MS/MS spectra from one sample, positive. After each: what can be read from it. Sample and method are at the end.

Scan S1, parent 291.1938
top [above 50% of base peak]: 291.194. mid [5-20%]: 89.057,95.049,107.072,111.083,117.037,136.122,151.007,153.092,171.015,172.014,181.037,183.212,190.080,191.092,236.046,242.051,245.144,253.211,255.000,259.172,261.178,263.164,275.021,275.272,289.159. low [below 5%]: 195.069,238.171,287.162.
Best ion formula, uncertain: C16H28NaO3+. Another ion of the same compound would help confirm this. It comes off at 6.2 min.

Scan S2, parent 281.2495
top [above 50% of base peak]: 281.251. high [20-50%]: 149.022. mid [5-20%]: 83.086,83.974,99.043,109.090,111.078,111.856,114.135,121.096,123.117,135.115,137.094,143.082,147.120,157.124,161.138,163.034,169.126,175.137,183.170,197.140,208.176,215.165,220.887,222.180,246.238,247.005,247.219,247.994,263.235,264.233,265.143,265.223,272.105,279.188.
Ion formula C18H33O2+; adduct and structure open. A better scan would help confirm this. Much of the strong signal is not assigned to this ion. It comes off at 6.3 min.

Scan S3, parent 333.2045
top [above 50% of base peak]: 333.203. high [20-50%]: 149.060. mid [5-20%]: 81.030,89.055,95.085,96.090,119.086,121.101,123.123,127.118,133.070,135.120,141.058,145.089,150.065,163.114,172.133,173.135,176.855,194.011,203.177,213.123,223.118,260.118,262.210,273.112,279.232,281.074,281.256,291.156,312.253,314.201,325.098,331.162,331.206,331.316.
Losses from the precursor: C3H6 to 291.156. By mass alone: 119.086 C9H11+. It comes off at 6.3 min.

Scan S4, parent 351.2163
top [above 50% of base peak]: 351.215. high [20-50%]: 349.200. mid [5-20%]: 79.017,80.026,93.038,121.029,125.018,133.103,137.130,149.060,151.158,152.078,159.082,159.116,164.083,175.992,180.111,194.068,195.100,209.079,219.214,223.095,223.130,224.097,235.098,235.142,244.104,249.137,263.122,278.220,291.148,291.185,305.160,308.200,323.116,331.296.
Best ion formula, uncertain: C20H31O5+. It comes off at 6.3 min.

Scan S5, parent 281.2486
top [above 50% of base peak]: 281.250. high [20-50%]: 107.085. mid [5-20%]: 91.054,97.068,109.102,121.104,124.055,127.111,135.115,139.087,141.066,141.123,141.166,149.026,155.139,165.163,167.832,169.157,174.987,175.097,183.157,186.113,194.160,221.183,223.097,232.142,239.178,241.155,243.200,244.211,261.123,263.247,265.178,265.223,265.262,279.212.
Best ion formula, uncertain: C18H33O2+. It comes off at 6.3 min.

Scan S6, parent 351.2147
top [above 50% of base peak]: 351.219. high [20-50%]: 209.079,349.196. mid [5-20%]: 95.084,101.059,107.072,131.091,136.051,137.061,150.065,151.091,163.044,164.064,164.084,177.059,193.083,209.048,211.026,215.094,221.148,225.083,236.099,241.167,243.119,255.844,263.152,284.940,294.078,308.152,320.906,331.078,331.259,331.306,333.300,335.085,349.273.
Best ion formula, uncertain: C20H31O5+. A better scan would help confirm this. Much of the strong signal is not assigned to this ion. It comes off at 6.3 min.

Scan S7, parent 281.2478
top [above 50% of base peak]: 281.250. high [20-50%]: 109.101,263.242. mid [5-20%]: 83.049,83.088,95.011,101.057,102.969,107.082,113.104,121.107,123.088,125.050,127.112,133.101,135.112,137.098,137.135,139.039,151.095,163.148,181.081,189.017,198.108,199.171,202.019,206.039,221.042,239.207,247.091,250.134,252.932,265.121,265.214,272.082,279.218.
Best ion formula, uncertain: C18H33O2+. Much of the strong signal is not assigned to this ion. It comes off at 6.3 min.

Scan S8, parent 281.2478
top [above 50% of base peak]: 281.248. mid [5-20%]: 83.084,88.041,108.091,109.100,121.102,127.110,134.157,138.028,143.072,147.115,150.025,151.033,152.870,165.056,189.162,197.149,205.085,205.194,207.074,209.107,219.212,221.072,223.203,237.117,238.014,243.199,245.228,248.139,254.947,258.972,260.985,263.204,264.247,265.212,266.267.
Best ion formula, uncertain: C18H33O2+. It comes off at 6.3 min.

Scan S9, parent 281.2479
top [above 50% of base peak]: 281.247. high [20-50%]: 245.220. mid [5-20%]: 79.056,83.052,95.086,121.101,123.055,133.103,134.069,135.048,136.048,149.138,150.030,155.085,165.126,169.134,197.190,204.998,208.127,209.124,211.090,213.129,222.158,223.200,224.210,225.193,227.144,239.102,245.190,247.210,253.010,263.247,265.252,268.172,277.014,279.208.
Best ion formula, uncertain: C18H33O2+. Much of the strong signal is not assigned to this ion. It comes off at 6.4 min.

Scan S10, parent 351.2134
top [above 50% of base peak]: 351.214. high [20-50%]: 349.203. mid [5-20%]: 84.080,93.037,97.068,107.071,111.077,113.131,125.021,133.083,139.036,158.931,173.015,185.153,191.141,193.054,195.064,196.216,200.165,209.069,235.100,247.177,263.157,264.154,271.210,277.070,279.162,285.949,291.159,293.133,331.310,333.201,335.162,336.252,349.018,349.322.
Losses from the precursor: H2O to 333.201. By mass alone: 107.071 C4H11O3+, 84.080 C5H10N+. Commonly read as 84.080 (lysine or pipecolate immonium), though other structures fit. It comes off at 6.4 min.

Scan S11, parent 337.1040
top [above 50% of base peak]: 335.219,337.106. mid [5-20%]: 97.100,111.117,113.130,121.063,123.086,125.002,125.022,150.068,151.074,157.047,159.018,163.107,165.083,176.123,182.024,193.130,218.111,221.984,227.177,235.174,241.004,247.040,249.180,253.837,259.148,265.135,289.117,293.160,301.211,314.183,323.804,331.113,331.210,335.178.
By mass alone: 163.107 C6H15N2O3+, 111.117 C8H15+, 97.100 C7H13+. It comes off at 6.4 min.

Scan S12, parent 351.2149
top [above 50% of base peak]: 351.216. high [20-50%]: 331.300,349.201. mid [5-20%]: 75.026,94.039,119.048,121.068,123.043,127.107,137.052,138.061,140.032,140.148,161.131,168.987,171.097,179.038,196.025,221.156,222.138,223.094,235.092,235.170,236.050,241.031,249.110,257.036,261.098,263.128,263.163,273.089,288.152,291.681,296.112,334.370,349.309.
Best ion formula, uncertain: C20H31O5+. A better scan would help confirm this. It comes off at 6.4 min.

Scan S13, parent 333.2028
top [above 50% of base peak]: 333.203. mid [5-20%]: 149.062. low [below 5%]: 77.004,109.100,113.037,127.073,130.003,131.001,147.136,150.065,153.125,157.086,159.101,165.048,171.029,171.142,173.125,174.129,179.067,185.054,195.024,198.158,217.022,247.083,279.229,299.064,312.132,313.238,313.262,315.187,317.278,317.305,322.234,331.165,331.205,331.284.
By mass alone: 174.129 C12H16N+. It comes off at 6.4 min.

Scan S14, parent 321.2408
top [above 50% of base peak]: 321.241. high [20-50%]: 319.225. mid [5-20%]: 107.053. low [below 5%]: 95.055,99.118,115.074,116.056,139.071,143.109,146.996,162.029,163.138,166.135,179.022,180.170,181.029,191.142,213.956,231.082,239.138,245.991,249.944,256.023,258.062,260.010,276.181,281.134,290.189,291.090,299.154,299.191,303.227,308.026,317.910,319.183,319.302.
Best ion formula, uncertain: C18H34NaO3+. Another ion of the same compound would help confirm this. It comes off at 6.4 min.

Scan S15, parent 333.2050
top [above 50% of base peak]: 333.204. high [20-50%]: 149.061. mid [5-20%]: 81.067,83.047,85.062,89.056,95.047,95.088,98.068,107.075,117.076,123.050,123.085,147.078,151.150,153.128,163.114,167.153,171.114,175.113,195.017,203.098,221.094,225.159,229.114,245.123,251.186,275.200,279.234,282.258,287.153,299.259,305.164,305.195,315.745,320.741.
Best ion formula, uncertain: C18H30NaO4+. The call may need more than this one scan. It comes off at 6.5 min.

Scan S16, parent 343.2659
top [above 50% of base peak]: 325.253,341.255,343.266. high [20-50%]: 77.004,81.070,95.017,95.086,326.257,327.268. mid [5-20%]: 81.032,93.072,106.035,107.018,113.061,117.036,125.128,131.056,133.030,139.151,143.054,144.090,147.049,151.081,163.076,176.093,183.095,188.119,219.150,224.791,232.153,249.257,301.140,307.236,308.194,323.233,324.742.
By mass alone: 113.061 C6H9O2+, 95.086 C7H11+, 81.070 C6H9+. It comes off at 6.5 min.

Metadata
Acquired on: maXis
Run type: blank
Data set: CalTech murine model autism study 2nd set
